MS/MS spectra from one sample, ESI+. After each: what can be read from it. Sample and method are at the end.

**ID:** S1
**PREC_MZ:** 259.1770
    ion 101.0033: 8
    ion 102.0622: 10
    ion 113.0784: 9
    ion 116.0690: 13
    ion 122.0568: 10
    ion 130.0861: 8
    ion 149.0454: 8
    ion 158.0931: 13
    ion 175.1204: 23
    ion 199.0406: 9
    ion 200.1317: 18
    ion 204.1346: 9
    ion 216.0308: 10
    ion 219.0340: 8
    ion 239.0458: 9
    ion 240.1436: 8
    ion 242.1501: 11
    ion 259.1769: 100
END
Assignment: Precursor loses NH3 to 242.1501. Low-mass fragments fit 130.0861 C6H12NO2+. Observed at 53 s.

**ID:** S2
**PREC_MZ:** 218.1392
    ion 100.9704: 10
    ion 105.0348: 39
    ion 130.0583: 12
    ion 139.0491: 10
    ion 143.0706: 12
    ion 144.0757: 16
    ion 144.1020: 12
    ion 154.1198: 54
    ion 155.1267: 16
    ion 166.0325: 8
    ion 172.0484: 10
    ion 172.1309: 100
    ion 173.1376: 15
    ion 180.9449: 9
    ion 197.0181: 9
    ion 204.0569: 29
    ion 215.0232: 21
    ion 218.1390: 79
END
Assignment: Best ion formula, uncertain: C10H20NO4+. Observed at 68 s.

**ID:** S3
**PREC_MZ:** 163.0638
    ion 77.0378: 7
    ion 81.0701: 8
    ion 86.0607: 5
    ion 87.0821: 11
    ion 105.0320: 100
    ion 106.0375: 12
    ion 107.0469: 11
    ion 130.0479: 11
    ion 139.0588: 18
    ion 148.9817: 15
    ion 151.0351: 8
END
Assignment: Low-mass fragments fit 86.0607 C4H8NO+, 81.0701 C6H9+. Observed at 88 s.

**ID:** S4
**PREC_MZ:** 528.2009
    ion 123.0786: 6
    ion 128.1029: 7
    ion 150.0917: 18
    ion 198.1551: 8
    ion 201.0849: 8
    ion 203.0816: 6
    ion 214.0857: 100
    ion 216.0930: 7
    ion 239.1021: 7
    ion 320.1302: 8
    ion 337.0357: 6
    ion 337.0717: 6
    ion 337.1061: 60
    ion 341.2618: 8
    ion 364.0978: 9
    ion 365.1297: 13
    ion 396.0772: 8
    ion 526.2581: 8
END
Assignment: Low-mass fragments fit 150.0917 C9H12NO+. Observed at 89 s.

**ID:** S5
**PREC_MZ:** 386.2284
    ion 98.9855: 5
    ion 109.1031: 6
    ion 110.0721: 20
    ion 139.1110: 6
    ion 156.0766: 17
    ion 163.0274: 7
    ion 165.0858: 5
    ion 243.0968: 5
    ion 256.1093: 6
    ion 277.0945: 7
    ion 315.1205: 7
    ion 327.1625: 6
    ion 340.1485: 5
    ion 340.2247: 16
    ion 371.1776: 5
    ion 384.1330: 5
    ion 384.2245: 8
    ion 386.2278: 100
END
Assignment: Low-mass fragments fit 156.0766 C6H10N3O2+. Observed at 102 s.

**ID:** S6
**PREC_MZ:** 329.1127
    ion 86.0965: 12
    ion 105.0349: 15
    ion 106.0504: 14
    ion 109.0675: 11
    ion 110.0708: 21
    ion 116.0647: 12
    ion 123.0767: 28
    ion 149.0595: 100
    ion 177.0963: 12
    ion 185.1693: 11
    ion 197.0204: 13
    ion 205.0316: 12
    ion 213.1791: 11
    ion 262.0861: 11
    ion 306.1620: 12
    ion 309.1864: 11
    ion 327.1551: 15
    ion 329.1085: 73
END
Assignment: Low-mass fragments fit 110.0708 C5H8N3+, 106.0504 C3H8NO3+, 86.0965 C5H12N+. Observed at 110 s.

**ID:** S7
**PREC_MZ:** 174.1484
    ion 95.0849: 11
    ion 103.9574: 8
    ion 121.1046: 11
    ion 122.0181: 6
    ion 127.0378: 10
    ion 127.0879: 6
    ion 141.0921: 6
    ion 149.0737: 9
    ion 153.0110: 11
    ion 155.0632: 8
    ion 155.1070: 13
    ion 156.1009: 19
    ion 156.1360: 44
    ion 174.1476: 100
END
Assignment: No annotation. Observed at 111 s.

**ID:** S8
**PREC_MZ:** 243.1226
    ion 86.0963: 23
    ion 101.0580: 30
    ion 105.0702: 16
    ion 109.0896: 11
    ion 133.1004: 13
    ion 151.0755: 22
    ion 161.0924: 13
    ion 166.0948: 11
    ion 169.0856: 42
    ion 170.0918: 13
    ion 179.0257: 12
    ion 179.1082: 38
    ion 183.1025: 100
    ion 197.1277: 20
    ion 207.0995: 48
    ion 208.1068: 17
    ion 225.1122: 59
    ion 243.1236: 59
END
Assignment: Precursor loses H2O to 225.1122, C2H4O2 to 183.1025. Low-mass fragments fit 133.1004 C10H13+, 105.0702 C8H9+, 86.0963 C5H12N+. Observed at 120 s.

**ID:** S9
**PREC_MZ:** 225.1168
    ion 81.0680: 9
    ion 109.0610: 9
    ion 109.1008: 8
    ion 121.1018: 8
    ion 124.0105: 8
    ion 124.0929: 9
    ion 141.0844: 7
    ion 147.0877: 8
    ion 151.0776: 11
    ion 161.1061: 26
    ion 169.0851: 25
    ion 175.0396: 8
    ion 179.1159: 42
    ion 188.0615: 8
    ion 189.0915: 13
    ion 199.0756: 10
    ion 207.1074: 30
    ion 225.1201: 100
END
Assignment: Low-mass fragments fit 121.1018 C9H13+, 109.1008 C8H13+. Observed at 121 s.

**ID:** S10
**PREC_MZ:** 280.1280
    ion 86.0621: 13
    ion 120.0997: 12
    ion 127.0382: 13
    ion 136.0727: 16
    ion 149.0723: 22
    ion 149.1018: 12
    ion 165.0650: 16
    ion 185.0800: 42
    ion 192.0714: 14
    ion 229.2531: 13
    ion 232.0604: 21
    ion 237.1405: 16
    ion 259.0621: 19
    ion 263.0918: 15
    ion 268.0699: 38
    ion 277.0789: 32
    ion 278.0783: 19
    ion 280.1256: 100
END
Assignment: No annotation. Observed at 121 s.

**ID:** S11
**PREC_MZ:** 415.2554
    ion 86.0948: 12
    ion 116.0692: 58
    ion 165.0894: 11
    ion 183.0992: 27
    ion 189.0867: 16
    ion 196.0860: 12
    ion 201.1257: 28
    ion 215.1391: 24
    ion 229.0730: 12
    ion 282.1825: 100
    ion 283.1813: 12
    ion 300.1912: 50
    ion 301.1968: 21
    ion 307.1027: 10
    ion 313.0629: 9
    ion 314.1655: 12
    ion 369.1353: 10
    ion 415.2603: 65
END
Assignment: Ranked ion formulas (unconfirmed): C19H35N4O6+ (69% of fragment height). Observed at 127 s.

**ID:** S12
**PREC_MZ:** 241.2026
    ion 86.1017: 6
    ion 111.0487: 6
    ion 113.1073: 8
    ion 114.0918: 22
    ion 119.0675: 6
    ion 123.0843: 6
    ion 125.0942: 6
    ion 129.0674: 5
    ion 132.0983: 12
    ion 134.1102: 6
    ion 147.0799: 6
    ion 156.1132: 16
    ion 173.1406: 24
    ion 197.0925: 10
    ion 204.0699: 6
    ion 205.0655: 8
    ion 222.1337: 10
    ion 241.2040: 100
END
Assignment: Precursor loses C5H8 to 173.1406. Low-mass fragments fit 114.0918 C6H12NO+, 113.1073 C6H13N2+. Observed at 129 s.

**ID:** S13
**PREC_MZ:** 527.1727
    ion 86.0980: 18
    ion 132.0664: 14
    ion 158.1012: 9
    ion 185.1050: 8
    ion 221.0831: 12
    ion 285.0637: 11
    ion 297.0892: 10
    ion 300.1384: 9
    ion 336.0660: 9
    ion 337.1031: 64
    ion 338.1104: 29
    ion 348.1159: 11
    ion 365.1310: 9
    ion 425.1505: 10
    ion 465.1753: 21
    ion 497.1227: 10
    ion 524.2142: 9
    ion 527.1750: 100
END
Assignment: Unknown. Observed at 136 s.

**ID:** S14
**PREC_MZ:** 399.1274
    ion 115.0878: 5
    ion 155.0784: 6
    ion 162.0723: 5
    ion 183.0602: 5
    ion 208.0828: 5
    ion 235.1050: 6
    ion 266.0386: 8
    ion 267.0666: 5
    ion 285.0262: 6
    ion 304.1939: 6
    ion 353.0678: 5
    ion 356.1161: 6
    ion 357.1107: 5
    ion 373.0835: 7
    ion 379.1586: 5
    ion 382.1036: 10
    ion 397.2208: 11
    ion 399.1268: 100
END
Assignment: The ion is C17H20N4NaO6+. This ion alone may not settle the call. Observed at 138 s.

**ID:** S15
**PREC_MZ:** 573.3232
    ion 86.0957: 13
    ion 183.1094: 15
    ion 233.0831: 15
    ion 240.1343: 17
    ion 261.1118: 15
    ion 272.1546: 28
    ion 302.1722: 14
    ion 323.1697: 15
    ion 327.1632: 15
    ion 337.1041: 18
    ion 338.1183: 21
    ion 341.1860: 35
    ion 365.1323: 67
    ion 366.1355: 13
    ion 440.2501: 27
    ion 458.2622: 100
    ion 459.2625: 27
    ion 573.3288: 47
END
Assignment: Low-mass fragments fit 86.0957 C5H12N+. Observed at 142 s.

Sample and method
Sample origin: Homo sapiens
Instrument: maXis
Run details: material: feces
Dataset: Danone fermentation study
